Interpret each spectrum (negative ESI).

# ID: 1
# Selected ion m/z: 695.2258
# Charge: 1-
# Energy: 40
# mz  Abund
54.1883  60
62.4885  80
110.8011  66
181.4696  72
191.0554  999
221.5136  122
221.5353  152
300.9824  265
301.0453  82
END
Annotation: Best ion formula, uncertain: C25H43O22-. RT 83 s.

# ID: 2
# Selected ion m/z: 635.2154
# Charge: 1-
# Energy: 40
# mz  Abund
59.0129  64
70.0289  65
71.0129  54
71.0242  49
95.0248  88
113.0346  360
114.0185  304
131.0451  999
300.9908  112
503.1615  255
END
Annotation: Tentative formulas, best first: C35H31N4O8- (82% of fragment height). RT 84 s.

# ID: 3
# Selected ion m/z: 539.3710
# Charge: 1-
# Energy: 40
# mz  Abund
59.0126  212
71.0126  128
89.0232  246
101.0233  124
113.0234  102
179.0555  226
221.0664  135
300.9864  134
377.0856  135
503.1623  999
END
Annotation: No confident match or formula. The spectrum may be mixed. RT 87 s.

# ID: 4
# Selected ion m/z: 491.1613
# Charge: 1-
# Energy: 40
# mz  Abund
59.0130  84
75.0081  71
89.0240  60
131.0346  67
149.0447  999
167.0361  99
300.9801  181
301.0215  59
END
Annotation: Best ion formula, uncertain: C17H31O16-. A better scan would help confirm this. RT 88 s.

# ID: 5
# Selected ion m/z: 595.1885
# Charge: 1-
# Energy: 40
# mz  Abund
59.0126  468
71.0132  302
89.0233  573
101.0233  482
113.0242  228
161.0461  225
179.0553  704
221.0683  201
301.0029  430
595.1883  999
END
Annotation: No confident match or formula. RT 89 s.

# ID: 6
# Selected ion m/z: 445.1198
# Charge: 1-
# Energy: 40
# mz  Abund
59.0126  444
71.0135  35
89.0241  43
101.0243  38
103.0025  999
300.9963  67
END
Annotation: Tentative formulas, best first: C16H21N4O11- (84% of fragment height). RT 84 s.

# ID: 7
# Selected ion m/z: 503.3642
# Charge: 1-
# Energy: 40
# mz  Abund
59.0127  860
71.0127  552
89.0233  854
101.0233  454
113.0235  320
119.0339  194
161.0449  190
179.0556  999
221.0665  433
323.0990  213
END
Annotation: Unassigned. The spectrum may be mixed. RT 85 s.

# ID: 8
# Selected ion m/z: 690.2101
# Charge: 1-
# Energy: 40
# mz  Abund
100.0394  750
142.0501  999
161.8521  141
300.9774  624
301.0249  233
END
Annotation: Not annotated. RT 90 s.

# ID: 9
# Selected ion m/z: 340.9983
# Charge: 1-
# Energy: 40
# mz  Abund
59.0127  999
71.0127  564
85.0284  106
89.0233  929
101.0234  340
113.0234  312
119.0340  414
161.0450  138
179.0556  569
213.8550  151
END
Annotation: Not annotated. The spectrum may be mixed. RT 90 s.

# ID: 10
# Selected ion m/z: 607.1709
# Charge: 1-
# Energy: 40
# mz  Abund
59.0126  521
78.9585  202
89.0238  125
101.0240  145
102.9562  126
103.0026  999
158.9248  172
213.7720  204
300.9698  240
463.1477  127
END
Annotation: Best ion formula, uncertain: C21H35O20-. This ion alone may not settle the call. RT 86 s.

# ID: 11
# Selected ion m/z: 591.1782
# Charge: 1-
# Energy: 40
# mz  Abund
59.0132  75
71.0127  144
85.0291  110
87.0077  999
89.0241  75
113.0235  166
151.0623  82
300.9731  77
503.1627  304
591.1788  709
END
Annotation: No annotation. RT 85 s.

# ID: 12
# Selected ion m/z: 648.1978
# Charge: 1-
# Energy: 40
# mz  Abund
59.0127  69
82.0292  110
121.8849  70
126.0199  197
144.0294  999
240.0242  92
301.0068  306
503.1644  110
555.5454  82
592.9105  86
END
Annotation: Unknown. RT 87 s.

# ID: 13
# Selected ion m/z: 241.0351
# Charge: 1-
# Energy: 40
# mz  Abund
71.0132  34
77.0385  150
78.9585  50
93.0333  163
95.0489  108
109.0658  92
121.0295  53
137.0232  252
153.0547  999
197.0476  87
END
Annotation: Best ion formula, uncertain: C10H9O7-. RT 88 s.

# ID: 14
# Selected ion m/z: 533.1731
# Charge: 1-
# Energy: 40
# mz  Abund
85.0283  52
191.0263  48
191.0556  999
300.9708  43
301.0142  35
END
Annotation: Best ion formula, uncertain: C19H33O17-. A better scan would help confirm this. RT 83 s.

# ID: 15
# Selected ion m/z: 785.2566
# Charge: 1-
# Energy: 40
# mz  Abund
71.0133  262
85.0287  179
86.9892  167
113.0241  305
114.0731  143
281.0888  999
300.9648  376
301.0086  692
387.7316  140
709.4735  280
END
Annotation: No confident match or formula. RT 84 s.

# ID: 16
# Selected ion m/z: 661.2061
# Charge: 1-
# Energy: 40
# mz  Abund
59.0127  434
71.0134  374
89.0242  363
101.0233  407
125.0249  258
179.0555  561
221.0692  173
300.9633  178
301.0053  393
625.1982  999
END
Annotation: No annotation. The spectrum may be mixed. RT 84 s.

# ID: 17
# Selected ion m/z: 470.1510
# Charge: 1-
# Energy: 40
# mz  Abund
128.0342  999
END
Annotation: Best ion formula, uncertain: C17H28NO14-. A better scan would help confirm this. RT 85 s.
Ranked candidates for C17H29NO14 [M-H]-: Glycan 6-Sialylgalactose, CC(=O)NC1C(O)CC(OCC2OC(O)C(O)C(O)C2O)(C(=O)O)OC1C(O)C(O)CO (0.17); NC(CCC(=O)OCC1OC(OC2C(CO)OC(O)C(O)C2O)C(O)C(O)C1O)C(=O)O (0.04); NC(CCC(=O)OCC1OC(OC2(CO)OC(CO)C(O)C2O)C(O)C(O)C1O)C(=O)O (0.03); something else (0.76)

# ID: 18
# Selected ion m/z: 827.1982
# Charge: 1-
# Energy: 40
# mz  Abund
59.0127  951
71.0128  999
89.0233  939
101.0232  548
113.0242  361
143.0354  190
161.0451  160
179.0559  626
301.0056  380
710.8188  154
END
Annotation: Unassigned. The spectrum may be mixed. RT 86 s.

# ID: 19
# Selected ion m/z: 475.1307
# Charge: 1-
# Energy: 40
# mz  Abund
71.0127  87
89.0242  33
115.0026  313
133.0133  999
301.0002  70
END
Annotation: Fragments: 133.0133 C4H5O5-, 115.0026 C4H3O4-, 71.0127 C3H3O2-. Best ion formula, uncertain: C16H27O16-. RT 90 s.

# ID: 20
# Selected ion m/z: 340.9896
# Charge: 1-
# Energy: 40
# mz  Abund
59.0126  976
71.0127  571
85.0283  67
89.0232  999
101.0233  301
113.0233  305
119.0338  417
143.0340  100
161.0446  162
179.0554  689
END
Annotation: No annotation. The spectrum may be mixed. RT 85 s.

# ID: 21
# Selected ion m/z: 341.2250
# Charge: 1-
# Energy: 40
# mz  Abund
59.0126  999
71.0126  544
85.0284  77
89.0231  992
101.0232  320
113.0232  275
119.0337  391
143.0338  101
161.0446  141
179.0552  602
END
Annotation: Unassigned. The spectrum may be mixed. RT 83 s.

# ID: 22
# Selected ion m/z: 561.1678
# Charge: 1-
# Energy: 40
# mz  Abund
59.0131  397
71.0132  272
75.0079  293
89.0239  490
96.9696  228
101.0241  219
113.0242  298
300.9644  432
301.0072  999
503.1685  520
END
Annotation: Best ion formula, uncertain: C20H33O18-. RT 88 s.

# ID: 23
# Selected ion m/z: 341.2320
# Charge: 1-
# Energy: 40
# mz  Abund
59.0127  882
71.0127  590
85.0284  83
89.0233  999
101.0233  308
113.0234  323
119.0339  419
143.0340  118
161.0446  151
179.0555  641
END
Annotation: Not annotated. The spectrum may be mixed. RT 89 s.

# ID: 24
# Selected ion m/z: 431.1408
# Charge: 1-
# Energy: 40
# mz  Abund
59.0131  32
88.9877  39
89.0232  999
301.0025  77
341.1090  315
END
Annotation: Best ion formula, uncertain: C15H27O14-. RT 89 s.

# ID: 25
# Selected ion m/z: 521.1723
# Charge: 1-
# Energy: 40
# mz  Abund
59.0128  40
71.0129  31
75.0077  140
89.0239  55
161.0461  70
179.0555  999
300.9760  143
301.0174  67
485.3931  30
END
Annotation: Best ion formula, uncertain: C18H33O17-. RT 85 s.

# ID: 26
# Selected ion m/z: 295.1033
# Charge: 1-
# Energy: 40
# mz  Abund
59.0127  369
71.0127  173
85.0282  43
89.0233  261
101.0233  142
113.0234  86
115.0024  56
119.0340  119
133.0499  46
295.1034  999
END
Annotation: Losses from the precursor: C6H10O5 to 133.0499. RT 85 s.

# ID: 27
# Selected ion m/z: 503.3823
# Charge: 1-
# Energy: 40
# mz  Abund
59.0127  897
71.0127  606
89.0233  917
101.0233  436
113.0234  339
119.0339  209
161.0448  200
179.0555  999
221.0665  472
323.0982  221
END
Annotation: No confident match or formula. The spectrum may be mixed. RT 89 s.

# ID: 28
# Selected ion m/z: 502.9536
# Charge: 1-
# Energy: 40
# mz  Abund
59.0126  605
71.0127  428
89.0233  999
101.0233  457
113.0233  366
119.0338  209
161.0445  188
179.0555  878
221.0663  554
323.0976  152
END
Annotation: Unknown. The spectrum may be mixed. RT 85 s.

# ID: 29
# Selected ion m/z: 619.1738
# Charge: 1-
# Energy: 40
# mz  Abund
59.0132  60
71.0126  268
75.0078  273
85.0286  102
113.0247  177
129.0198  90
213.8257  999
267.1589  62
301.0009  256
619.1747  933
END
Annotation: Unassigned. RT 85 s.

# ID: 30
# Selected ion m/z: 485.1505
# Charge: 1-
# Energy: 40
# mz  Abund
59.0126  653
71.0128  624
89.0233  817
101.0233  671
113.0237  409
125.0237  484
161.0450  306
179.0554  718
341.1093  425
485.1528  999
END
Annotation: Tentative formulas, best first: C23H25N4O6S- (96% of fragment height). RT 86 s.

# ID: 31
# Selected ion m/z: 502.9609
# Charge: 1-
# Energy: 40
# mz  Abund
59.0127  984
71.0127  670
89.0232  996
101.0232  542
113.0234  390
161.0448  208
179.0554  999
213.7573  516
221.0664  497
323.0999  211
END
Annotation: Unknown. The spectrum may be mixed. RT 88 s.

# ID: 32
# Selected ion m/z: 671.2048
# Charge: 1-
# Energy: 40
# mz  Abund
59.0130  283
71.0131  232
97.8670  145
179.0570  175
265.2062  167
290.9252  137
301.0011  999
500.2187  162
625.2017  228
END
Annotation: The ion is C26H39O20-. This ion alone may not settle the call. RT 84 s.

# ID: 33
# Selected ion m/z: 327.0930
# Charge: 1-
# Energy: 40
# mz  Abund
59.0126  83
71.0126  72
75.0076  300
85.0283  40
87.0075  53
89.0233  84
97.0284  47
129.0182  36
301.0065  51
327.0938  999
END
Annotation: Tentative formulas, best first: C11H19O11- (62% of fragment height). RT 88 s.

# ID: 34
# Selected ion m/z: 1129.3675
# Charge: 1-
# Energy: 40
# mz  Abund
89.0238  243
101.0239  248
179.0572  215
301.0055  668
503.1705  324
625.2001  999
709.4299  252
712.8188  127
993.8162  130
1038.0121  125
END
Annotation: Unassigned. RT 84 s.

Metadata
Sample origin: Triticum aestivum
Acquired on: Thermo Q Exactive HF-X Orbitrap
Method: negative polarity, C18
Extract: 80% methanol
Strain: Zhengmai 7698
Material: grain
Sample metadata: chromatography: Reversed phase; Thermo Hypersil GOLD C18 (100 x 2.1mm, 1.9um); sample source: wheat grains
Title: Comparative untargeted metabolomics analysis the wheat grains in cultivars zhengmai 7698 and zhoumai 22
